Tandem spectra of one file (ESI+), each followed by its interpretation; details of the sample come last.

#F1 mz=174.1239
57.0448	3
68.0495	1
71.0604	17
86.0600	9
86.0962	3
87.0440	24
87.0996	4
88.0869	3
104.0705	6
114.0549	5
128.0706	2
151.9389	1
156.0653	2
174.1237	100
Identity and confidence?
Likely formula C7H15N3O2 ([M+H]+, ion C7H16N3O2+). Estimated probability 0.89. Eluted at 64 s.
Chance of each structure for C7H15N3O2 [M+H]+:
  13% 4-[[amino(dimethylamino)methylidene]amino]butanoic acid, CN(C)C(N)=NCCCC(=O)O
  87% other
Annotated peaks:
  57.0448 = C2H5N2+
  68.0495 = C4H6N+
  71.0604 = C3H7N2+
  86.0600 = C4H8NO+
  86.0962 = C5H12N+
  87.0440 = C4H7O2+
  88.0869 = C3H10N3+
  104.0705 = C4H10NO2+
  114.0549 = C5H8NO2+
  128.0706 = C6H10NO2+
  174.1237 = C7H16N3O2+ precursor

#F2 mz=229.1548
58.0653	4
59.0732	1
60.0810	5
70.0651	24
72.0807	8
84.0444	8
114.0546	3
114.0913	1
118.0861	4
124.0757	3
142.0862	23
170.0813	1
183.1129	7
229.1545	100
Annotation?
[M]+ of C11H21N2O3; best candidate, uncertain: Tmap, CC(C(=O)N1CCCC1C(=O)[O-])[N+](C)(C)C. Class: Carboxylic acids and derivatives. Estimated probability 0.69. Eluted at 66 s.
Chance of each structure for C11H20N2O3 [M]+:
  69% Tmap, CC(C(=O)N1CCCC1C(=O)[O-])[N+](C)(C)C
  31% other
Annotated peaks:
  58.0653 = C3H8N+
  60.0810 = C3H10N+
  70.0651 = C4H8N+
  72.0807 = C4H10N+
  84.0444 = C4H6NO+
  114.0546 = C5H8NO2+
  114.0913 = C6H12NO+
  118.0861 = C5H12NO2+
  124.0757 = C7H10NO+
  142.0862 = C7H12NO2+
  170.0813 = C8H12NO3+
  183.1129 = C9H15N2O2+
  229.1545 = C11H21N2O3+ precursor

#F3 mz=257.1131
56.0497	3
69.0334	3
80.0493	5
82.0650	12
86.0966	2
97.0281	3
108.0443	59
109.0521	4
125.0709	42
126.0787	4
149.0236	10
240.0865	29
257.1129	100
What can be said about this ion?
[M+H]+ of C11H16N2O5; best candidate, uncertain: 1-(beta-Ribofuranosyl)-1,4-dihydronicotinamide, NC(=O)C1=CN(C2OC(CO)C(O)C2O)C=CC1. Estimated probability 0.52. Eluted at 69 s.
Chance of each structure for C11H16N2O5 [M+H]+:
  52% 1-(beta-Ribofuranosyl)-1,4-dihydronicotinamide, NC(=O)C1=CN(C2OC(CO)C(O)C2O)C=CC1
  48% other
Annotated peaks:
  56.0497 = C3H6N+
  69.0334 = C4H5O+
  80.0493 = C5H6N+
  82.0650 = C5H8N+
  86.0966 = C5H12N+
  97.0281 = C5H5O2+
  108.0443 = C6H6NO+
  125.0709 = C6H9N2O+
  149.0236 = C8H5O3+
  240.0865 = C11H14NO5+
  257.1129 = C11H17N2O5+ precursor

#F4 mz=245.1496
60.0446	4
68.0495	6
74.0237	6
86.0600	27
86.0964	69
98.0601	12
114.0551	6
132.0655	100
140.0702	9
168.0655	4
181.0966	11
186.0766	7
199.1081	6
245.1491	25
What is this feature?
Tentatively CC(C)CC(N)C(=O)N1CC(O)CC1C(=O)O or a related isomer (C11H20N2O4, [M+H]+). Class: Carboxylic acids and derivatives. Estimated probability 0.67. Eluted at 69 s.
Chance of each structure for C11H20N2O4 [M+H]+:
  67% CC(C)CC(N)C(=O)N1CC(O)CC1C(=O)O
  13% isoleucyl-hydroxyproline, CCC(C)C(N)C(=O)N1CC(O)CC1C(=O)O
  20% other
Annotated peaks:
  60.0446 = C2H6NO+
  68.0495 = C4H6N+
  74.0237 = C2H4NO2+
  86.0600 = C4H8NO+
  86.0964 = C5H12N+
  98.0601 = C5H8NO+
  114.0551 = C5H8NO2+
  132.0655 = C5H10NO3+
  140.0702 = C7H10NO2+
  168.0655 = C8H10NO3+
  181.0966 = C9H13N2O2+
  186.0766 = C8H12NO4+
  199.1081 = C9H15N2O3+
  245.1491 = C11H21N2O4+ precursor

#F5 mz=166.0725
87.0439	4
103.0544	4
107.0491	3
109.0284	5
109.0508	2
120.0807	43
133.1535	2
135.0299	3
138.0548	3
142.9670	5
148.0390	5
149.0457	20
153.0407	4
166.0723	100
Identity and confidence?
Composition C6H8N5O+; not identified further. Eluted at 75 s.

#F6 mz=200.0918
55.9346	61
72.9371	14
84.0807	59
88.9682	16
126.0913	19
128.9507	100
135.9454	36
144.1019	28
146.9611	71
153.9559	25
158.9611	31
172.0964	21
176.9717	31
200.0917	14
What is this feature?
Composition C9H14NO4+; not identified further. Some main peaks are unassigned, so the spectrum may be mixed. Eluted at 90 s.

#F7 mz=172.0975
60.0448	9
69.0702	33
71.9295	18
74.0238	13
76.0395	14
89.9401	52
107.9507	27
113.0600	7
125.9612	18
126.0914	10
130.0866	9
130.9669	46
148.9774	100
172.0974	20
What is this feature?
Composition C8H14NO3+; not identified further. This scan alone may not settle the call. Some main peaks are unassigned, so the spectrum may be mixed. Eluted at 104 s.

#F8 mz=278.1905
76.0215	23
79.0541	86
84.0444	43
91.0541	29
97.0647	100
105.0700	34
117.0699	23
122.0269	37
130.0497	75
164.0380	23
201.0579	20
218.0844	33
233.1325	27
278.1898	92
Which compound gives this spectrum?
Composition C20H24N+; not identified further. Some main peaks are unassigned, so the spectrum may be mixed. Eluted at 118 s.

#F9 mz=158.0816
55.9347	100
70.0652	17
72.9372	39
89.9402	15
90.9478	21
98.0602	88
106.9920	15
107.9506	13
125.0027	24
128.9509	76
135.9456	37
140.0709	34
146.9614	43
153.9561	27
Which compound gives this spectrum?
Likely formula C7H11NO3 ([M+H]+, ion C7H12NO3+). Some main peaks are unassigned, so the spectrum may be mixed. Eluted at 138 s.

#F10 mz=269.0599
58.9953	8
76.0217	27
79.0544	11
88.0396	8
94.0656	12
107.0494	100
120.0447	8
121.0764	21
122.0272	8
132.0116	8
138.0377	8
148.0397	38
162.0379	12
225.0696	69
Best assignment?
Likely formula C11H12N2O4S ([M+H]+, ion C11H13N2O4S+). Class: Carboxylic acids and derivatives. Estimated probability 0.84. Eluted at 187 s.
Annotated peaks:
  58.9953 = C2H3S+
  76.0217 = C2H6NS+
  79.0544 = C6H7+
  88.0396 = C3H6NO2+
  94.0656 = C6H8N+
  107.0494 = C7H7O+
  120.0447 = C7H6NO+
  121.0764 = C7H9N2+
  122.0272 = C3H8NO2S+
  132.0116 = C4H6NO2S+
  138.0377 = C7H8NS+
  148.0397 = C8H6NO2+
  162.0379 = C9H8NS+
  225.0696 = C10H13N2O2S+

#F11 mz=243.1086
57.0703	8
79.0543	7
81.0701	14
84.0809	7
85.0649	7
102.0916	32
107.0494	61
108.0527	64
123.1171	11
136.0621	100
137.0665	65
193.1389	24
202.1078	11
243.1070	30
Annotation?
Composition C12H12N5O+; not identified further. The selected precursor is its M+1 isotope peak. Eluted at 192 s.

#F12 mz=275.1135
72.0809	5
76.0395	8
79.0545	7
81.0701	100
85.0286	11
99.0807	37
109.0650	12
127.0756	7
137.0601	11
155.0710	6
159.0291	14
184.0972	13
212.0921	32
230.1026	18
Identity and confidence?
Likely formula C12H18O7 ([M+H]+, ion C12H19O7+). Estimated probability 0.81. Eluted at 200 s.
Chance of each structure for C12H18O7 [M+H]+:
  15% O=C1OC(C(O)CO)C(OC2CCCCC2O)C1=O
  85% other
Annotated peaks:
  79.0545 = C6H7+
  81.0701 = C6H9+
  85.0286 = C4H5O2+
  99.0807 = C6H11O+
  109.0650 = C7H9O+
  127.0756 = C7H11O2+
  137.0601 = C8H9O2+
  155.0710 = C8H11O3+
  159.0291 = C6H7O5+

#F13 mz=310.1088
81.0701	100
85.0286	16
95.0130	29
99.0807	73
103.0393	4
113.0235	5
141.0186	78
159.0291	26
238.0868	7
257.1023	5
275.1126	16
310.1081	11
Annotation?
Ion formula probably C18H16NO4+. This scan alone may not settle the call. Estimated probability 0.64. Eluted at 200 s.
Annotated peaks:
  81.0701 = C6H9+
  85.0286 = C4H5O2+
  95.0130 = C5H3O2+
  103.0393 = C4H7O3+
  113.0235 = C5H5O3+
  141.0186 = C6H5O4+
  238.0868 = C15H12NO2+
  310.1081 = C18H16NO4+ precursor

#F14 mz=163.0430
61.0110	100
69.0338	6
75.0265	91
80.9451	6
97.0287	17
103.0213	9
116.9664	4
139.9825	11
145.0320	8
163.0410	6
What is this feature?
[M+H]+ of C6H10O3S; best candidate, uncertain: 5-methylsulfanyl-3-oxopentanoic acid, CSCCC(=O)CC(=O)O. Estimated probability 0.52. Eluted at 203 s.
Chance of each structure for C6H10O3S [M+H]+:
  52% 5-methylsulfanyl-3-oxopentanoic acid, CSCCC(=O)CC(=O)O
  48% other
Annotated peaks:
  61.0110 = C2H5S+
  69.0338 = C4H5O+
  75.0265 = C3H7S+
  97.0287 = C5H5O2+
  103.0213 = C4H7OS+
  145.0320 = C6H9O2S+
  163.0410 = C6H11O3S+ precursor

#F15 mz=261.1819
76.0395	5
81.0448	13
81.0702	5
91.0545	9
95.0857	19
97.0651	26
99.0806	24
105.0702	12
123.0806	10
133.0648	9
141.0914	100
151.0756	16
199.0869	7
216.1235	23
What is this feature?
Ion formula probably C12H25N2O4+. Estimated probability 0.58. Eluted at 212 s.
Annotated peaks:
  76.0395 = C2H6NO2+
  81.0448 = C4H5N2+
  81.0702 = C6H9+
  91.0545 = C7H7+
  95.0857 = C7H11+
  97.0651 = C6H9O+
  99.0806 = C6H11O+
  105.0702 = C8H9+
  123.0806 = C8H11O+
  133.0648 = C9H9O+
  141.0914 = C8H13O2+
  151.0756 = C9H11O2+
  216.1235 = C10H18NO4+

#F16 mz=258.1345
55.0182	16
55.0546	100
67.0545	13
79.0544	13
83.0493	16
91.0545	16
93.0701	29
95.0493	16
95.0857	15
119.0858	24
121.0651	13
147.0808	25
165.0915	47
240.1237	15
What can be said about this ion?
Tentatively the lipid FA 10:2;O2 amide of glycine (C12H19NO5, [M+H]+). Estimated probability 0.51. Eluted at 219 s.
Annotated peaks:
  55.0182 = C3H3O+
  55.0546 = C4H7+
  67.0545 = C5H7+
  79.0544 = C6H7+
  83.0493 = C5H7O+
  91.0545 = C7H7+
  93.0701 = C7H9+
  95.0493 = C6H7O+
  95.0857 = C7H11+
  119.0858 = C9H11+
  121.0651 = C8H9O+
  147.0808 = C10H11O+
  165.0915 = C10H13O2+
  240.1237 = C12H18NO4+

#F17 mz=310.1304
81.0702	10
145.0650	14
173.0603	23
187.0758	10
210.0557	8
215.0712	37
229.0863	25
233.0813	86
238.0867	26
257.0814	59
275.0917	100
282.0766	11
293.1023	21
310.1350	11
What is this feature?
Probably not a sample metabolite as such: calcium adduct ion, CaC12H25NO4Na+. Estimated probability 0.57. Eluted at 233 s.

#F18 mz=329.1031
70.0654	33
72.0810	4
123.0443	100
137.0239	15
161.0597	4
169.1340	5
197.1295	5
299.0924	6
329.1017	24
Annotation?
Low-mass fragments fit 123.0443 C7H7O2+, 70.0654 C4H8N+. Formula: undetermined. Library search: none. Eluted at 236 s.

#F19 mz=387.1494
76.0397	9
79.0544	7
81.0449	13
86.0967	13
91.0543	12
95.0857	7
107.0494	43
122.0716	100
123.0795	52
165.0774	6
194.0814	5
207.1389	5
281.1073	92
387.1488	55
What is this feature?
Ranked ion formulas (unconfirmed): C19H23N4O3S+, score 0.64. The first would be C19H22N4O3S as [M+H]+. Assuming C19H23N4O3S+: fragment formulas: 281.1073 C12H17N4O2S+, 207.1389 C13H19O2+, 194.0814 C10H12NO3+, 165.0774 C7H9N4O+, 122.0716 C6H8N3+, 107.0494 C7H7O+, 95.0857 C7H11+, 91.0543 C7H7+, 86.0967 C5H12N+, 81.0449 C4H5N2+, 79.0544 C6H7+, 76.0397 C2H6NO2+. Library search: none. Eluted at 238 s.

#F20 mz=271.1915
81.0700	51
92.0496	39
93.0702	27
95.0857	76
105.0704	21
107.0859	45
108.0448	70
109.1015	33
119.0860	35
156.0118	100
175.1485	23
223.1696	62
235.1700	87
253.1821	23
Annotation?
Likely formula C15H26O4 ([M+H]+, ion C15H27O4+). Estimated probability 0.83. Eluted at 246 s.
Chance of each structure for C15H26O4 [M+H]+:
  5% CC1CCC2C(C)(C)CC(C)(CO)C2(O)C1C(=O)O
  5% CC1(CO)C(O)CCC2(C)C1CCCC21OCCO1
  90% other
Annotated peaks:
  81.0700 = C6H9+
  93.0702 = C7H9+
  95.0857 = C7H11+
  105.0704 = C8H9+
  107.0859 = C8H11+
  109.1015 = C8H13+
  119.0860 = C9H11+
  175.1485 = C13H19+
  223.1696 = C14H23O2+
  235.1700 = C15H23O2+

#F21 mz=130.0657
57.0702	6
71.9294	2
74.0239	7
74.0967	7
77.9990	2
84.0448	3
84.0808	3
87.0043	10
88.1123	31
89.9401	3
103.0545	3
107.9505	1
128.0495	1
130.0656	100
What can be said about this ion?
Ion formula probably C9H8N+. The call may need more than this one scan. Eluted at 249 s.

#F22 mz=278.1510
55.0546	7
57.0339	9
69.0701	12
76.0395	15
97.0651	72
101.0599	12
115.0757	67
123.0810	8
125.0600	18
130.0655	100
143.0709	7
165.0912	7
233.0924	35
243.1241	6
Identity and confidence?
Mass differences fit C2H7N to 233.0924. Ranked ion formulas (unconfirmed): C14H20N3O3+, score 0.74. The first would be C14H19N3O3 as [M+H]+. Assuming C14H20N3O3+: assigned ions: 233.0924 C12H13N2O3+, 165.0912 C10H13O2+, 143.0709 C7H11O3+, 130.0655 C9H8N+, 125.0600 C7H9O2+, 123.0810 C8H11O+, 115.0757 C6H11O2+, 101.0599 C5H9O2+, 97.0651 C6H9O+, 76.0395 C2H6NO2+, 69.0701 C5H9+, 57.0339 C3H5O+, 55.0546 C4H7+. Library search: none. Eluted at 250 s.

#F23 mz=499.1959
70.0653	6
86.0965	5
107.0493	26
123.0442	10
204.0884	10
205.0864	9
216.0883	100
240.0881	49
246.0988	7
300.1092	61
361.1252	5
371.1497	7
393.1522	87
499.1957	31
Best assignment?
Low-mass fragments fit 123.0442 C7H7O2+, 107.0493 C7H7O+, 86.0965 C5H12N+, 70.0653 C4H8N+. Formula: undetermined. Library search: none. Eluted at 251 s.

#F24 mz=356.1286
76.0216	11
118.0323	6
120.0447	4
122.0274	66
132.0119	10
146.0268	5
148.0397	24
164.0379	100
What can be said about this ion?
Ranked ion formulas (unconfirmed): C15H22N3O5S+, score 0.45. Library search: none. Eluted at 252 s.

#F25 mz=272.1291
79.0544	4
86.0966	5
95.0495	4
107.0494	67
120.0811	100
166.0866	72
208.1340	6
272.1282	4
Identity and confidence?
Tentatively 2-[(2-hydroxyphenyl)methylamino]-3-phenylpropanoic acid, O=C(O)C(Cc1ccccc1)NCc1ccccc1O or a related isomer (C16H17NO3, [M+H]+). Class: Carboxylic acids and derivatives. Estimated probability 0.59. Eluted at 255 s.
Chance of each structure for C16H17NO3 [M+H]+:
  19% 2-[(2-hydroxyphenyl)methylamino]-3-phenylpropanoic acid, O=C(O)C(Cc1ccccc1)NCc1ccccc1O
  3% 2-[(4-hydroxyphenyl)methylamino]-3-phenylpropanoic acid, O=C(O)C(Cc1ccccc1)NCc1ccc(O)cc1
  78% other
Annotated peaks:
  79.0544 = C6H7+
  86.0966 = C5H12N+
  95.0495 = C6H7O+
  107.0494 = C7H7O+
  120.0811 = C8H10N+
  166.0866 = C9H12NO2+
  272.1282 = C16H18NO3+ precursor

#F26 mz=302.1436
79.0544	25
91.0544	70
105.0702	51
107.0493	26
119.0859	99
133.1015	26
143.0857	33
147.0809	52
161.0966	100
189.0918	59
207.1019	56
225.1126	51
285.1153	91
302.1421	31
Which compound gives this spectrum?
Likely formula C14H20O4S ([M+NH4]+, ion C14H24NO4S+). Estimated probability 0.89. Eluted at 256 s.
Annotated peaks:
  79.0544 = C6H7+
  91.0544 = C7H7+
  105.0702 = C8H9+
  107.0493 = C7H7O+
  119.0859 = C9H11+
  133.1015 = C10H13+
  143.0857 = C11H11+
  147.0809 = C10H11O+
  161.0966 = C11H13O+
  189.0918 = C12H13O2+
  207.1019 = C12H15O3+
  225.1126 = C12H17O4+
  285.1153 = C14H21O4S+
  302.1421 = C14H24NO4S+ precursor

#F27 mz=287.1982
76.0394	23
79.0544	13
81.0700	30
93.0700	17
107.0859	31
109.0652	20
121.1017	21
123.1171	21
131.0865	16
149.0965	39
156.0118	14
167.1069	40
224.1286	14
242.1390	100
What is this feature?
Mass differences fit C2H7N to 242.1390. Low-mass fragments fit 149.0965 C10H13O+, 123.1171 C9H15+, 121.1017 C9H13+, 109.0652 C7H9O+, 107.0859 C8H11+, 93.0700 C7H9+, 81.0700 C6H9+, 79.0544 C6H7+, 76.0394 C2H6NO2+. Ranked ion formulas (unconfirmed): C14H27N2O4+, score 0.28. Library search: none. Eluted at 256 s.

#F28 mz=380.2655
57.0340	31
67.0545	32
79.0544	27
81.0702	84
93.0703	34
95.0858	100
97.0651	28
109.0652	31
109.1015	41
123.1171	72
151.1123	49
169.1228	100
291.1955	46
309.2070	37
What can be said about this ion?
Ion formula probably C18H38NO7+. Estimated probability 0.73. Eluted at 266 s.
Annotated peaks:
  57.0340 = C3H5O+
  67.0545 = C5H7+
  79.0544 = C6H7+
  81.0702 = C6H9+
  93.0703 = C7H9+
  95.0858 = C7H11+
  97.0651 = C6H9O+
  109.0652 = C7H9O+
  109.1015 = C8H13+
  123.1171 = C9H15+
  151.1123 = C10H15O+
  169.1228 = C10H17O2+
  291.1955 = C18H27O3+
  309.2070 = C18H29O4+

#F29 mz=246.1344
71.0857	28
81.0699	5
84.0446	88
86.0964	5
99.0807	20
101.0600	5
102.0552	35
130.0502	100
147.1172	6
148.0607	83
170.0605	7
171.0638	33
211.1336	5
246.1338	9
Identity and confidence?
[M+H]+ of C11H19NO5; best candidate, uncertain: Glu-C6:0, CCCCCC(=O)NC(CCC(=O)O)C(=O)O. Class: Carboxylic acids and derivatives. Estimated probability 0.50. Eluted at 268 s.
Chance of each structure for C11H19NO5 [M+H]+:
  50% Glu-C6:0, CCCCCC(=O)NC(CCC(=O)O)C(=O)O
  4% 2-(3-methylpentanoylamino)pentanedioic acid, CCC(C)CC(=O)NC(CCC(=O)O)C(=O)O
  46% other
Annotated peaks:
  71.0857 = C5H11+
  81.0699 = C6H9+
  84.0446 = C4H6NO+
  86.0964 = C5H12N+
  99.0807 = C6H11O+
  101.0600 = C5H9O2+
  102.0552 = C4H8NO2+
  130.0502 = C5H8NO3+
  148.0607 = C5H10NO4+
  246.1338 = C11H20NO5+ precursor

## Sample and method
Organism or sample type: Mus musculus
Acquired on: Q Exactive
Study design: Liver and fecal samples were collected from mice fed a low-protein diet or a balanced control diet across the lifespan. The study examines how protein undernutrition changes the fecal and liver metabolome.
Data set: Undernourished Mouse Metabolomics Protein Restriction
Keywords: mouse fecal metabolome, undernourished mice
